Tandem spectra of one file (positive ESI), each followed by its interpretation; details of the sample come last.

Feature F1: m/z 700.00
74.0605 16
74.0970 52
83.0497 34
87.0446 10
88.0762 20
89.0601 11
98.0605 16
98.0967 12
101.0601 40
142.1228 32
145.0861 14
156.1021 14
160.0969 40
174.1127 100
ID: Fragments with one fitting formula: 174.1127 C8H16NO3+, 160.0969 C7H14NO3+, 156.1021 C8H14NO2+, 145.0861 C7H13O3+, 142.1228 C8H16NO+, 101.0601 C5H9O2+, 98.0967 C6H12N+, 98.0605 C5H8NO+, 89.0601 C4H9O2+, 88.0762 C4H10NO+, 87.0446 C4H7O2+, 83.0497 C5H7O+, 74.0970 C4H12N+, 74.0605 C3H8NO+. Formula: undetermined. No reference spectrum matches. Elutes at 3.7 min.

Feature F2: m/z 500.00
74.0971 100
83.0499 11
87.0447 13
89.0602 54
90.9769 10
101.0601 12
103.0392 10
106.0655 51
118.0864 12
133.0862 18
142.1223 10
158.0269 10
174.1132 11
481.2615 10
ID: Fragments with one fitting formula: 174.1132 C8H16NO3+, 133.0862 C6H13O3+, 118.0864 C5H12NO2+, 106.0655 C7H8N+, 103.0392 C4H7O3+, 101.0601 C5H9O2+, 89.0602 C4H9O2+, 87.0447 C4H7O2+, 74.0971 C4H12N+. Commonly read as 133.0862 (polyethylene glycol unit), 89.0602 (polyethylene glycol unit), though other structures fit. Formula: undetermined. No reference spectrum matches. Elutes at 3.7 min.

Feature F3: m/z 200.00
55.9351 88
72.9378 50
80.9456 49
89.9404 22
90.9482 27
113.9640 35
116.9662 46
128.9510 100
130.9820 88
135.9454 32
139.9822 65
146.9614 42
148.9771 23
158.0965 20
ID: Likely inorganic or metal-containing ion. Confidence 0.80. Elutes at 3.7 min.

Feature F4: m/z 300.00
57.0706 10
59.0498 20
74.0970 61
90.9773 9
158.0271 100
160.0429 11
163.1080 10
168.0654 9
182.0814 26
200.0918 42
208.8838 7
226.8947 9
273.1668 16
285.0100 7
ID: Fragments with one fitting formula: 74.0970 C4H12N+. Formula: undetermined. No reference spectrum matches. Elutes at 3.7 min.

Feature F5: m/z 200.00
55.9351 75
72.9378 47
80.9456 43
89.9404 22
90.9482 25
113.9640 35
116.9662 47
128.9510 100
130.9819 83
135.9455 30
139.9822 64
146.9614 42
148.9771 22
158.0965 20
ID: Likely inorganic or metal-containing ion. Confidence 0.80. Elutes at 3.7 min.

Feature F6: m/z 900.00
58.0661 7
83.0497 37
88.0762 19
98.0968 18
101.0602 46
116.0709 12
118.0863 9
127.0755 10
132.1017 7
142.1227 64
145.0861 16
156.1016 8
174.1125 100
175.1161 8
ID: Fragments with one fitting formula: 174.1125 C8H16NO3+, 145.0861 C7H13O3+, 142.1227 C8H16NO+, 132.1017 C6H14NO2+, 127.0755 C7H11O2+, 118.0863 C5H12NO2+, 116.0709 C5H10NO2+, 101.0602 C5H9O2+, 98.0968 C6H12N+, 88.0762 C4H10NO+, 83.0497 C5H7O+. Formula: undetermined. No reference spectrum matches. Elutes at 3.7 min.

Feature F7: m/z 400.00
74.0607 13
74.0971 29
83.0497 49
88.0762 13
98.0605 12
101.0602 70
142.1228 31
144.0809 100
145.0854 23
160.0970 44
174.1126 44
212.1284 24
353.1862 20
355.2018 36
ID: Fragments with one fitting formula: 174.1126 C8H16NO3+, 160.0970 C7H14NO3+, 144.0809 C10H10N+, 142.1228 C8H16NO+, 101.0602 C5H9O2+, 98.0605 C5H8NO+, 88.0762 C4H10NO+, 83.0497 C5H7O+, 74.0971 C4H12N+, 74.0607 C3H8NO+. Formula: undetermined. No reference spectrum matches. Elutes at 3.7 min.

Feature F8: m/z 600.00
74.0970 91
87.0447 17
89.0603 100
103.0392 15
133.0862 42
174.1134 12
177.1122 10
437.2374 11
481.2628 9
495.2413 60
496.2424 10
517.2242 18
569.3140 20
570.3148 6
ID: Fragments with one fitting formula: 174.1134 C8H16NO3+, 133.0862 C6H13O3+, 103.0392 C4H7O3+, 89.0603 C4H9O2+, 87.0447 C4H7O2+, 74.0970 C4H12N+. Commonly read as 133.0862 (polyethylene glycol unit), 89.0603 (polyethylene glycol unit), though other structures fit. Formula: undetermined. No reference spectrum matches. Elutes at 3.8 min.

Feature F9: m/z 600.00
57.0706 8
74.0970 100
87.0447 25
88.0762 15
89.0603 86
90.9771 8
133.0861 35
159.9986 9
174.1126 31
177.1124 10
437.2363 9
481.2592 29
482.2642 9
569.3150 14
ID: Fragments with one fitting formula: 174.1126 C8H16NO3+, 133.0861 C6H13O3+, 89.0603 C4H9O2+, 88.0762 C4H10NO+, 87.0447 C4H7O2+, 74.0970 C4H12N+. Commonly read as 133.0861 (polyethylene glycol unit), 89.0603 (polyethylene glycol unit), though other structures fit. Formula: undetermined. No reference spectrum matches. Elutes at 3.7 min.

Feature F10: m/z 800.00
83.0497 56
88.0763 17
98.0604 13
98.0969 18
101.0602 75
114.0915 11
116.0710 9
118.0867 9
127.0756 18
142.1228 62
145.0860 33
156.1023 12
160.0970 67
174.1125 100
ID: Fragments with one fitting formula: 174.1125 C8H16NO3+, 160.0970 C7H14NO3+, 156.1023 C8H14NO2+, 145.0860 C7H13O3+, 142.1228 C8H16NO+, 127.0756 C7H11O2+, 118.0867 C5H12NO2+, 116.0710 C5H10NO2+, 114.0915 C6H12NO+, 101.0602 C5H9O2+, 98.0969 C6H12N+, 98.0604 C5H8NO+, 88.0763 C4H10NO+, 83.0497 C5H7O+. Formula: undetermined. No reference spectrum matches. Elutes at 3.7 min.

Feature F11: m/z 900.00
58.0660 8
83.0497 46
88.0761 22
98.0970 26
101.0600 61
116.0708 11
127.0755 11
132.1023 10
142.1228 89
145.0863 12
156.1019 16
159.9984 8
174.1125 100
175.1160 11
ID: Fragments with one fitting formula: 174.1125 C8H16NO3+, 156.1019 C8H14NO2+, 145.0863 C7H13O3+, 142.1228 C8H16NO+, 132.1023 C6H14NO2+, 127.0755 C7H11O2+, 116.0708 C5H10NO2+, 101.0600 C5H9O2+, 98.0970 C6H12N+, 88.0761 C4H10NO+, 83.0497 C5H7O+. Formula: undetermined. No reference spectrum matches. Elutes at 3.7 min.

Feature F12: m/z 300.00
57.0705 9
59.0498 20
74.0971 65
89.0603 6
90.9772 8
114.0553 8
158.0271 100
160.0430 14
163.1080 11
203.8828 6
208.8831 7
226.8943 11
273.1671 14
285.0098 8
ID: Fragments with one fitting formula: 89.0603 C4H9O2+, 74.0971 C4H12N+. Formula: undetermined. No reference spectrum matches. Elutes at 3.7 min.

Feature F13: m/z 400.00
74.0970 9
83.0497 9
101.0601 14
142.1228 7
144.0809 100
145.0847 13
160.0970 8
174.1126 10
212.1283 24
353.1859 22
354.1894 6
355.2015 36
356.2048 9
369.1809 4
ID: Fragments with one fitting formula: 174.1126 C8H16NO3+, 160.0970 C7H14NO3+, 144.0809 C10H10N+, 142.1228 C8H16NO+, 101.0601 C5H9O2+, 83.0497 C5H7O+, 74.0970 C4H12N+. Formula: undetermined. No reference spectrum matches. Elutes at 3.7 min.

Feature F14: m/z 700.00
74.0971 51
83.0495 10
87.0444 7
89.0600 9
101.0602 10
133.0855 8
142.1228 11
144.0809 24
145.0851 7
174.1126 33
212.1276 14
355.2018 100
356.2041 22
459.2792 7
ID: Fragments with one fitting formula: 174.1126 C8H16NO3+, 144.0809 C10H10N+, 142.1228 C8H16NO+, 101.0602 C5H9O2+, 89.0600 C4H9O2+, 87.0444 C4H7O2+, 83.0495 C5H7O+, 74.0971 C4H12N+. Formula: undetermined. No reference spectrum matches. Elutes at 3.7 min.

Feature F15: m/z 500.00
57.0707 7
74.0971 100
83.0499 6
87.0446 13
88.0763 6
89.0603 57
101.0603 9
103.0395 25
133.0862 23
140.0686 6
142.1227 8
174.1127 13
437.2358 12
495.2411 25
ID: Fragments with one fitting formula: 174.1127 C8H16NO3+, 142.1227 C8H16NO+, 133.0862 C6H13O3+, 103.0395 C4H7O3+, 101.0603 C5H9O2+, 89.0603 C4H9O2+, 88.0763 C4H10NO+, 87.0446 C4H7O2+, 74.0971 C4H12N+. Commonly read as 133.0862 (polyethylene glycol unit), 89.0603 (polyethylene glycol unit), though other structures fit. Formula: undetermined. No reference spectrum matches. Elutes at 3.8 min.

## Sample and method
Acquired on: Q Exactive HF
Preparation in this study: Natural product mixture at 5 ug/mL; Q Exactive HF; acquisition modes DDA, DIA (SWATH-like) and AIF.
Study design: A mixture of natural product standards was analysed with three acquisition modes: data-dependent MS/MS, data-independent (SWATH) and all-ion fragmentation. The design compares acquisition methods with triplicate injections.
Material: mixture of natural product standards
Method: data-independent acquisition (DIA/SWATH), Q Exactive HF
Dose: 5 ug/mL
Run type: standard
Dataset: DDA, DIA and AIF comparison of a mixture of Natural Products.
